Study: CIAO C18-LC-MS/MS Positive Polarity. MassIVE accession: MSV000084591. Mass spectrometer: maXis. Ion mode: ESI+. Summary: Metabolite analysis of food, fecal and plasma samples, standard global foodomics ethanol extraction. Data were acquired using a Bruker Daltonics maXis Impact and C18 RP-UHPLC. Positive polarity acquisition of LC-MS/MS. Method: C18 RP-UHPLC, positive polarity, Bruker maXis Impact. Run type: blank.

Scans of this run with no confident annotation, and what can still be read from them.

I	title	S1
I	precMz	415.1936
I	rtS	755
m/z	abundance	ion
80.048	0.06
97.063	0.10	C4H10NaO+
99.044	0.12	C5H7O2+
115.076	0.07	C6H11O2+
121.059	0.06
122.032	0.06
123.040	0.37
123.079	0.07
124.084	0.06
128.108	0.06
137.054	0.11
137.096	0.06	C9H13O+
138.065	0.10
163.074	0.10	C10H11O2+
165.049	0.07
165.089	0.07	C8H14NaO2+
169.084	0.08	C7H14NaO3+
177.087	0.12
181.083	0.19
183.060	0.11
193.084	0.09
195.094	0.09
197.075	0.09
207.097	0.09
209.078	1.00
223.094	0.30
237.108	0.10
251.090	0.09	C11H16NaO5+
253.106	0.09
255.118	0.59
267.120	0.21
281.133	0.10
283.114	0.14	C12H20NaO6+
413.225	0.08
413.327	0.12
415.195	0.26	C18H32NaO9+ precursor
Best ion formula, uncertain: C18H32NaO9+. Another ion of the same compound would help confirm this. Estimated probability 0.88.

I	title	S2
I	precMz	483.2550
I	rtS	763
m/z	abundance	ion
121.059	0.18
123.040	1.00
123.079	0.15
137.057	0.31
153.052	0.18	C6H10NaO3+
164.079	0.17
165.051	0.28
177.086	0.22
179.066	0.17
179.102	0.18
181.080	0.43
183.063	0.16
191.070	0.18	C11H11O3+
193.082	0.33
195.098	0.56
197.077	0.26
209.076	0.41
221.113	0.25
223.093	0.38
235.130	0.30
237.107	0.78
239.087	0.16	C10H16NaO5+
249.108	0.15	C12H18NaO4+
251.128	0.16	C14H19O4+
253.139	0.29	C12H22NaO4+
255.119	0.35
267.116	0.24
279.117	0.21
281.137	0.18
295.153	0.51
311.146	0.18
351.178	0.18	C17H28NaO6+
353.200	0.16
481.244	0.35
481.273	0.26
483.256	0.33	C23H40NaO9+ precursor
Best ion formula, uncertain: C23H40NaO9+. A better scan would help confirm this. Estimated probability 0.58.

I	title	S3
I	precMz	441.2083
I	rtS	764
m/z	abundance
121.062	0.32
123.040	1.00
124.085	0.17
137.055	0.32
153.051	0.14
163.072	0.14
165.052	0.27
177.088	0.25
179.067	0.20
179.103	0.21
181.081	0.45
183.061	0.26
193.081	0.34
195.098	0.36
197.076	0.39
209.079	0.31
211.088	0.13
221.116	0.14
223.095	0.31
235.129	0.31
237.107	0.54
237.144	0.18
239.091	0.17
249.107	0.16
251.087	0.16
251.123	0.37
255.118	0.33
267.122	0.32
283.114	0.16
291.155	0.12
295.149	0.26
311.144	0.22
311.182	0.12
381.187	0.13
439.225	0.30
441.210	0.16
Precursor loses C2H4O2 to 381.187. Formula: undetermined. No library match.

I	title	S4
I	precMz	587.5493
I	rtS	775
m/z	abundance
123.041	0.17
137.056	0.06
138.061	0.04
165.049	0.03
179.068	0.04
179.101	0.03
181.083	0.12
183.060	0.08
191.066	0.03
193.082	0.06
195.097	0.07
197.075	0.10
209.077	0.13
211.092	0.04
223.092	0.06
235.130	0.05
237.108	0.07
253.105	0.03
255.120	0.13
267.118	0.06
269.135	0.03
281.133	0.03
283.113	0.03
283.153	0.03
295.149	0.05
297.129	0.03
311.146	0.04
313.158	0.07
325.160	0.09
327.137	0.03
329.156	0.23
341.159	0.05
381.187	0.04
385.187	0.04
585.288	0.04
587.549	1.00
Best ion formula, uncertain: C36H72N2NaO2+. Another ion of the same compound would help confirm this.

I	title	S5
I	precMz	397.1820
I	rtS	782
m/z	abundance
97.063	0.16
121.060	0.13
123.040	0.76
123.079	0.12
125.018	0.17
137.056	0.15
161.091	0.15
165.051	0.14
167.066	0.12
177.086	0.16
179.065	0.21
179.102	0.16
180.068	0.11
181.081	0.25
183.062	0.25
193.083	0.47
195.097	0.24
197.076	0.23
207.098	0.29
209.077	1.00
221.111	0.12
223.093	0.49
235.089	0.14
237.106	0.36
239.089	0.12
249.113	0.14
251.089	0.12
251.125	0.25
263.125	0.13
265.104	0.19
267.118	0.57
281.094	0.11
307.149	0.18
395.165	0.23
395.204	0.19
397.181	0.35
The ion is C18H30NaO8+. A better scan would help confirm this.

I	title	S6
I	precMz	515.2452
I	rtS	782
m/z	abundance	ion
121.061	0.18
123.040	1.00
123.079	0.20
124.085	0.17
137.056	0.41
139.071	0.18
165.050	0.15
177.087	0.19
179.067	0.25
179.104	0.19
181.082	0.90
183.060	0.41
193.082	0.33
195.097	0.56
197.075	0.54
207.098	0.18
209.078	0.49
211.093	0.29
223.093	0.27
235.128	0.21
237.109	0.44
251.124	0.28
253.106	0.18
253.140	0.20
255.119	0.60
267.119	0.33
269.135	0.15
271.115	0.18
283.260	0.18	C14H31N6+
295.149	0.19
313.163	0.18
323.180	0.16
325.162	0.32
383.204	0.17	C16H27N6O5+
513.261	0.25
515.247	0.19	C21H35N6O9+ precursor
Best ion formula, uncertain: C21H35N6O9+. The call may need more than this one scan. Estimated probability 0.78.

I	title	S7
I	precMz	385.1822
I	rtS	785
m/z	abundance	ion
95.046	0.07	C4H8NaO+
99.043	0.08	C5H7O2+
109.100	0.07	C8H13+
121.062	0.15
123.040	0.55
123.080	0.18
125.021	0.09	C4H6NaO3+
137.055	0.18
138.063	0.08
153.049	0.06
163.070	0.10
164.080	0.07
165.051	0.17
167.033	0.06	C8H7O4+
179.067	0.22
179.103	0.13
181.082	0.37
183.060	0.48
184.066	0.07
193.083	0.08
195.095	0.09
197.077	0.26
209.077	0.11
213.108	0.10	C9H18NaO4+
223.092	0.07
225.072	0.13	C9H14NaO5+
237.109	0.24
251.088	0.06	C11H16NaO5+
253.103	0.14
253.135	0.06
255.119	1.00
311.152	0.07
383.164	0.06
383.201	0.13
383.237	0.07
385.180	0.06	C17H30NaO8+ precursor
Best ion formula, uncertain: C17H30NaO8+. Estimated probability 0.60.

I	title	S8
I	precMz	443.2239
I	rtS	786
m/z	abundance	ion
97.064	0.17	C6H9O+
121.061	0.27
123.040	1.00
123.080	0.18
124.084	0.14
125.020	0.12
137.055	0.29
139.072	0.20
151.073	0.14	C7H12NaO2+
165.049	0.16
179.066	0.30
179.103	0.20
181.081	0.59
183.062	0.38
193.082	0.27
195.098	0.41
197.077	0.49
209.077	0.37
221.112	0.13
223.093	0.37
235.130	0.13
237.108	0.65
237.144	0.24	C12H22NaO3+
238.113	0.16
239.087	0.23	C10H16NaO5+
251.125	0.18	C12H20NaO4+
253.103	0.14
253.139	0.18
255.118	0.69
295.150	0.29
309.165	0.12	C15H26NaO5+
311.144	0.24	C14H24NaO6+
313.159	0.28
441.208	0.12
441.241	0.18
443.227	0.31	C20H36NaO9+ precursor
Best ion formula, uncertain: C20H36NaO9+. A better scan would help confirm this. Estimated probability 0.71.

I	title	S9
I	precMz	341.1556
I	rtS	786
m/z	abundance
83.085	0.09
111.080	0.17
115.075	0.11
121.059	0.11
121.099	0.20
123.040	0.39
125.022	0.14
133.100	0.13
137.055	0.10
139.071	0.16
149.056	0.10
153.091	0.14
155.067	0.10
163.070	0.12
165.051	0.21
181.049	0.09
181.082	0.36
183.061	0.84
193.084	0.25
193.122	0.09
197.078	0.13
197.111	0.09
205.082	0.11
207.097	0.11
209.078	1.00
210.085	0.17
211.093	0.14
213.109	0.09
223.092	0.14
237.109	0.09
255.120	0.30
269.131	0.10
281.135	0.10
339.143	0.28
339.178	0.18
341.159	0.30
Best ion formula, uncertain: C15H26NaO7+. Another ion of the same compound would help confirm this.

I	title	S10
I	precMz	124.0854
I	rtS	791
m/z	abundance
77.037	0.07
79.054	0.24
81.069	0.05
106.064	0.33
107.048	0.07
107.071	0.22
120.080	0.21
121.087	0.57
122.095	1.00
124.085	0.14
Low-mass fragments fit 79.054 C6H7+. Formula: undetermined. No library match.

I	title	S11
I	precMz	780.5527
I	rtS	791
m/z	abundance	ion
146.980	0.22
184.072	1.00
575.503	0.07
597.487	0.16
598.490	0.06
721.480	0.12	C39H71NaO8P+
722.485	0.05
780.552	0.18	C42H80NNaO8P+ precursor
Best ion formula, uncertain: C42H80NNaO8P+. Class: Glycerophospholipids. Estimated probability 0.62.

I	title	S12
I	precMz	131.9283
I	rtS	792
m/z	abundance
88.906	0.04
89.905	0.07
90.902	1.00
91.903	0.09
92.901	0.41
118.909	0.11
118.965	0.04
Reads as inorganic or metal-containing ion. Estimated probability 0.80.

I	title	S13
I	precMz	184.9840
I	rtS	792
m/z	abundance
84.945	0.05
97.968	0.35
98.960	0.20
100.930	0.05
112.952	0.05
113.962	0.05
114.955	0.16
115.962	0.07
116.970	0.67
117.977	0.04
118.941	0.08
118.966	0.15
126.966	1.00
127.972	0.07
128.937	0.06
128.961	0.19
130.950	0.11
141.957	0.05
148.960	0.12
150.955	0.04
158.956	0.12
Reads as inorganic or metal-containing ion. Estimated probability 0.80.

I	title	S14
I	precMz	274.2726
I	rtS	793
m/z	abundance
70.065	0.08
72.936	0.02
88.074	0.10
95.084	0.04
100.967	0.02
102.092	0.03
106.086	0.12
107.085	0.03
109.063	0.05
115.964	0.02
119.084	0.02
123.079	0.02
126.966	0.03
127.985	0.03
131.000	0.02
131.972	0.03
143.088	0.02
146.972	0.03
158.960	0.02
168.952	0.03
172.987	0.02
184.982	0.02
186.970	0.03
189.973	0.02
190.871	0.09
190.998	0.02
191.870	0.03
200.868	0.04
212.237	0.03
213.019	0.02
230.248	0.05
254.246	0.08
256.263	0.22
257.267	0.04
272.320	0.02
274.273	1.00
Best ion formula, uncertain: C16H36NO2+.

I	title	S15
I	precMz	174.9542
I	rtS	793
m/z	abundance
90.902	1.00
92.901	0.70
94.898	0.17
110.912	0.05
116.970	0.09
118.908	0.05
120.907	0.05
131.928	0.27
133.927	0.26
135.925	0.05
Reads as inorganic or metal-containing ion. Estimated probability 0.80.

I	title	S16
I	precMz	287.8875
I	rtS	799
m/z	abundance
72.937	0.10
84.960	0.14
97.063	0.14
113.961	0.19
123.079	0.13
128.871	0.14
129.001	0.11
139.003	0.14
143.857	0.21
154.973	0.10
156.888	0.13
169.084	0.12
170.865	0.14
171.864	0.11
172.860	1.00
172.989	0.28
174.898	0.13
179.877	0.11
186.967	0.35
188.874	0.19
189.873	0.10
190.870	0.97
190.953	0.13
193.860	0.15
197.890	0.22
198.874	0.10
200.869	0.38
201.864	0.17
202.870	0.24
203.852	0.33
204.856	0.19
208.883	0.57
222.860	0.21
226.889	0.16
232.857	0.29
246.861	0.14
Reads as inorganic or metal-containing ion. Estimated probability 0.80.

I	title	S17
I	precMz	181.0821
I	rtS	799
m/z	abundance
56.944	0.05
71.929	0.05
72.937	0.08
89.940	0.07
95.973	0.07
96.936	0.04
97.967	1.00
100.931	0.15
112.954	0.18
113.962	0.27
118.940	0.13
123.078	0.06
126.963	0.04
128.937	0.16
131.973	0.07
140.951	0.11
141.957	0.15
Reads as inorganic or metal-containing ion. Estimated probability 0.80.

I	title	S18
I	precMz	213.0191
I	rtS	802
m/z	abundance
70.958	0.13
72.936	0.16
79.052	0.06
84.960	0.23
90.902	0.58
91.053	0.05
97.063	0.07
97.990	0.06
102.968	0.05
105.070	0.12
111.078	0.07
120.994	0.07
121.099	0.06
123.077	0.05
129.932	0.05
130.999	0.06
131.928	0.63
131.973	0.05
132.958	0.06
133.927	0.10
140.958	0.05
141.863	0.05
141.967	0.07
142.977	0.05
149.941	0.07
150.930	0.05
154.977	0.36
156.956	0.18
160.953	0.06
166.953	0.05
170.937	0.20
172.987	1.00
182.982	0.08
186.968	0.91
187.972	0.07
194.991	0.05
Precursor loses C4H8 to 156.956. Formula: undetermined. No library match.
